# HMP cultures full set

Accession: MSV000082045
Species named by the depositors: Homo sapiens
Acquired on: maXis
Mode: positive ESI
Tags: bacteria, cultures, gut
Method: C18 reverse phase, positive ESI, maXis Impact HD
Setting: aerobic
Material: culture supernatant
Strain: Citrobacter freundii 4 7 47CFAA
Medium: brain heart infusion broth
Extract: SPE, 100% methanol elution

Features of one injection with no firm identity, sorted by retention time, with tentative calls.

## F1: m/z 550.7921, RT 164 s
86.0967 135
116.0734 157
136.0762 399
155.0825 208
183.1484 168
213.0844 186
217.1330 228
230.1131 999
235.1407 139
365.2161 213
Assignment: Low-mass fragments fit 136.0762 C8H10NO+, 86.0967 C5H12N+.

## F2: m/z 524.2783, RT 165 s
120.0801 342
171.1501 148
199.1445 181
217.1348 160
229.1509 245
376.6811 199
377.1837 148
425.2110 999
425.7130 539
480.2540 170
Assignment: Low-mass fragments fit 120.0801 C8H10N+.

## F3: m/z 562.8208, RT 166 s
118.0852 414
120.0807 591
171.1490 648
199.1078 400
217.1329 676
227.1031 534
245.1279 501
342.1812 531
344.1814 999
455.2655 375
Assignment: Low-mass fragments fit 120.0807 C8H10N+, 118.0852 C5H12NO2+.

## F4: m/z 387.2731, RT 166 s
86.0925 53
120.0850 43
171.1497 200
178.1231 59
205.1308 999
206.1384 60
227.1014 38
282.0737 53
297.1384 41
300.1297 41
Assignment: The ion is C20H36N4NaO2+. A better scan would help confirm this.
Fragment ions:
  171.1497 = C9H19N2O+
  178.1231 = C11H16NO+
  205.1308 = C10H18N2NaO+

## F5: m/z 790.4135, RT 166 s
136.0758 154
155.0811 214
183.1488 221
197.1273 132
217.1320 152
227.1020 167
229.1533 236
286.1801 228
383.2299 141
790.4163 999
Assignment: [M+H]+ of C41H55N7O9; a weak lead is CCC(C)C(NC(=O)C1CCCN1C(=O)CNC(=O)C1CCCN1C(=O)C(Cc1ccccc1)NC(=O)C1CCCN1C(=O)C(N)Cc1ccc(O)cc1)C(=O)O or something close to it.
Fragment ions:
  136.0758 = C8H10NO+
  155.0811 = C7H11N2O2+
  183.1488 = C10H19N2O+
  197.1273 = C10H17N2O2+
  217.1320 = C13H17N2O+
  229.1533 = C11H21N2O3+
  790.4163 = C41H56N7O9+ (precursor)
Structure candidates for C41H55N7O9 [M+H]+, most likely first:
  CCC(C)C(NC(=O)C1CCCN1C(=O)CNC(=O)C1CCCN1C(=O)C(Cc1ccccc1)NC(=O)C1CCCN1C(=O)C(N)Cc1ccc(O)cc1)C(=O)O (68%)
  not listed (32%)

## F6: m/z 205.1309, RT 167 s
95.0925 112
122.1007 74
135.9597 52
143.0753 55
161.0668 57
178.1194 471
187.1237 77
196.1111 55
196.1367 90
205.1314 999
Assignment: The ion is C10H18N2NaO+. A better scan would help confirm this.
Fragment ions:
  161.0668 = C7H10N2NaO+
  178.1194 = C9H17NNaO+
  205.1314 = C10H18N2NaO+ (precursor)

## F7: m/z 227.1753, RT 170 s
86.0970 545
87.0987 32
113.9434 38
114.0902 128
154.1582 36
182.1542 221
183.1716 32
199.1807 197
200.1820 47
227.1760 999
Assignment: Ion C12H23N2O2+, likely [M+H]+ of C12H22N2O2; structure open. Likely class: Carboxylic acids and derivatives. A better scan would help confirm this.
Fragment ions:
  86.0970 = C5H12N+
  114.0902 = C6H12NO+
  154.1582 = C10H20N+
  182.1542 = C11H20NO+
  199.1807 = C11H23N2O+
  227.1760 = C12H23N2O2+ (precursor)
Structure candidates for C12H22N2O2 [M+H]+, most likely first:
  Cyclo(L-leucyl-leucyl), CC(C)CC1NC(=O)C(CC(C)C)NC1=O (30%)
  Cyclo-(Leu-Ile), CCC(C)C1N=C(O)C(CC(C)C)N=C1O (9%)
  cyclo(L-isoleucyl-isoleucyl), CCC(C)C1NC(=O)C(C(C)CC)NC1=O (5%)
  not listed (56%)

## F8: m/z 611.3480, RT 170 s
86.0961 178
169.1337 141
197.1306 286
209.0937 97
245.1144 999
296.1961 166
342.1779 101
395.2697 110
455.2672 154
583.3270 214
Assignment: Low-mass fragments fit 169.1337 C9H17N2O+, 86.0961 C5H12N+.

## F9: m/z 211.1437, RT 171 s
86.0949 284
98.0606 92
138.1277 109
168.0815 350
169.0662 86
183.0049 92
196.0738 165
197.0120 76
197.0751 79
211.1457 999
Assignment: Low-mass fragments fit 138.1277 C9H16N+, 98.0606 C5H8NO+, 86.0949 C5H12N+.

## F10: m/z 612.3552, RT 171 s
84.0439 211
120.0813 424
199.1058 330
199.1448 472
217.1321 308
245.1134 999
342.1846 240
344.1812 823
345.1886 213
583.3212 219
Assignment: Low-mass fragments fit 120.0813 C8H10N+, 84.0439 C4H6NO+.

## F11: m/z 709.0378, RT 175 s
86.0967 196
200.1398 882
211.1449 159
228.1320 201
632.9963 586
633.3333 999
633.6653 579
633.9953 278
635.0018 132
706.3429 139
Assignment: Low-mass fragments fit 86.0967 C5H12N+.

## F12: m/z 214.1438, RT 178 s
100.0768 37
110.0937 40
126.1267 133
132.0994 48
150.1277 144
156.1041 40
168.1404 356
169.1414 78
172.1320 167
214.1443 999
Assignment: Ion C11H20NO3+, likely [M+H]+ of C11H19NO3; structure open.

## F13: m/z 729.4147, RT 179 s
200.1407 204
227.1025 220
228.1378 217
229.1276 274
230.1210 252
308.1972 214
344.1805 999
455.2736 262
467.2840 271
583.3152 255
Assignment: Unknown.

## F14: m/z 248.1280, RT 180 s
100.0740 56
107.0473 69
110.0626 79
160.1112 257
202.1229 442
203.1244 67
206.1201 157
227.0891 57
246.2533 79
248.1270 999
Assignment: Ion C14H18NO3+, likely [M+H]+ of C14H17NO3; structure open. Likely class: Carboxylic acids and derivatives.
Fragment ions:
  160.1112 = C11H14N+
  202.1229 = C13H16NO+
  248.1270 = C14H18NO3+ (precursor)

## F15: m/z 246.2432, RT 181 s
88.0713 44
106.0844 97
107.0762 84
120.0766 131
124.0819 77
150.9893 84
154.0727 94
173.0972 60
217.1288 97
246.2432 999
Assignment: Best ion formula, uncertain: C14H32NO2+.

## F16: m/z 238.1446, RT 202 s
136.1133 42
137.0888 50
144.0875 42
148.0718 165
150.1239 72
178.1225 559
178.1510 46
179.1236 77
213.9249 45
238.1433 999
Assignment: Ion C13H20NO3+, likely [M+H]+ of C13H19NO3; structure open. A better scan would help confirm this.
Fragment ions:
  178.1225 = C11H16NO+
  238.1433 = C13H20NO3+ (precursor)

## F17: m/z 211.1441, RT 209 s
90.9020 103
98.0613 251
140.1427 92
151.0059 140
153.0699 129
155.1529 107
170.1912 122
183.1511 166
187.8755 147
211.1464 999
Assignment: Low-mass fragments fit 155.1529 C9H19N2+, 140.1427 C9H18N+.

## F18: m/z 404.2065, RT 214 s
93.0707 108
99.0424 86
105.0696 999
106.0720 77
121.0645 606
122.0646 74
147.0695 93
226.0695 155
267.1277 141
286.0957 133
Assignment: Best ion formula, uncertain: C23H26N5O2+. A better scan would help confirm this.
Fragment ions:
  93.0707 = C7H9+
  105.0696 = C8H9+
  121.0645 = C8H9O+
  286.0957 = C18H12N3O+
Structure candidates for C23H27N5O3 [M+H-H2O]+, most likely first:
  Prazobind, COc1cc2nc(N3CCN(C(=O)C4=CC5C=CC4CC5)CC3)nc(N)c2cc1OC (30%)
  not listed (70%)

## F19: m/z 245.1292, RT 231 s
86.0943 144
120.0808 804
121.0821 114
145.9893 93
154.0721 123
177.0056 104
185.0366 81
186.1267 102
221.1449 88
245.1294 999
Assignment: Ion C14H17N2O2+, likely [M+H]+ of C14H16N2O2; structure open.
Fragment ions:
  120.0808 = C8H10N+
  154.0721 = C7H10N2O2+•
  186.1267 = C13H16N+
  245.1294 = C14H17N2O2+ (precursor)
Structure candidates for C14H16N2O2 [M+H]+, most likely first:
  cyclo(L-Phe-D-Pro), O=C1NC(Cc2ccccc2)C(=O)N2CCCC12 (34%)
  not listed (66%)

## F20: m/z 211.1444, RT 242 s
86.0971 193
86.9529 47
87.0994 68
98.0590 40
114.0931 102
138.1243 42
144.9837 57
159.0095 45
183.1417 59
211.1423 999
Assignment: Ion C11H19N2O2+, likely [M+H]+ of C11H18N2O2; structure open.

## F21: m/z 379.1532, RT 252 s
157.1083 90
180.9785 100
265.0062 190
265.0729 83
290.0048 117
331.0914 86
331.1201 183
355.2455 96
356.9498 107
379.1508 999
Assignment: Best ion formula, uncertain: C21H24NaO5+. A better scan would help confirm this.

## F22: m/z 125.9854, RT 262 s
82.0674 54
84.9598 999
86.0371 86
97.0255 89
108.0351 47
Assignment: Probably not a sample metabolite as such: calcium adduct ion, CaC3H4NO2+. A better scan would help confirm this.

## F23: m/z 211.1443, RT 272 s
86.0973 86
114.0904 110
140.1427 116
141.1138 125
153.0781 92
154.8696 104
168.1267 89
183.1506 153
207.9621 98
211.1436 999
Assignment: Best ion formula, uncertain: C11H19N2O2+.

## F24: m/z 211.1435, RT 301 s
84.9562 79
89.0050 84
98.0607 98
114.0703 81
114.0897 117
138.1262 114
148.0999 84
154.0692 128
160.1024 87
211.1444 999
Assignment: The ion is C11H19N2O2+.

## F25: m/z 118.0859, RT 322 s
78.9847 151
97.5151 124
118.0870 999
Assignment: Best ion formula, uncertain: C5H12NO2+. A better scan would help confirm this.

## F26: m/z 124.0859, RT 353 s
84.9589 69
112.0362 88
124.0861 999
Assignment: Best ion formula, uncertain: C6H10N3+. A better scan would help confirm this.

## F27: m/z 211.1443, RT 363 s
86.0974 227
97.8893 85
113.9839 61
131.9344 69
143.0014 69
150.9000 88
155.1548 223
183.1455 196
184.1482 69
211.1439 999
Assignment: Ion C11H19N2O2+, likely [M+H]+ of C11H18N2O2; structure open.

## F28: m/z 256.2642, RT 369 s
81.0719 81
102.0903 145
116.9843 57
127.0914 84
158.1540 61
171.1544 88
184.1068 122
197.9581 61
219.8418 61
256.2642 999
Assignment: Ion C16H34NO+, likely [M+H]+ of C16H33NO; structure open.

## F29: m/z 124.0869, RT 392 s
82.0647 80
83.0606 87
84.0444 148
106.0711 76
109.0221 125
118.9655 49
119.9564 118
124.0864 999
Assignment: Best ion formula, uncertain: C6H10N3+.

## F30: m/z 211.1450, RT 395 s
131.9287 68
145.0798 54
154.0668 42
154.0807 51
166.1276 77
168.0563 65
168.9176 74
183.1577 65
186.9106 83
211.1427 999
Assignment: Best ion formula, uncertain: C11H19N2O2+. A better scan would help confirm this.

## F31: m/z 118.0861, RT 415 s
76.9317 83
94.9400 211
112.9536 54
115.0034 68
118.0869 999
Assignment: The ion is C5H12NO2+.

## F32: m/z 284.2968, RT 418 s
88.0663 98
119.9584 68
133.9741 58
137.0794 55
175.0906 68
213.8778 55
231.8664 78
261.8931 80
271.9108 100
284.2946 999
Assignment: Best ion formula, uncertain: C18H38NO+. A better scan would help confirm this.

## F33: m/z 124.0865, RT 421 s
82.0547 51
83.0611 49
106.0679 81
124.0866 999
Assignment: The ion is C6H10N3+.

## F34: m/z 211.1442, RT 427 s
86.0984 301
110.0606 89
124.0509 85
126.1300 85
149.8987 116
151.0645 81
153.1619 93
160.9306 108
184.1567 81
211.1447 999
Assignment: Best ion formula, uncertain: C11H19N2O2+.
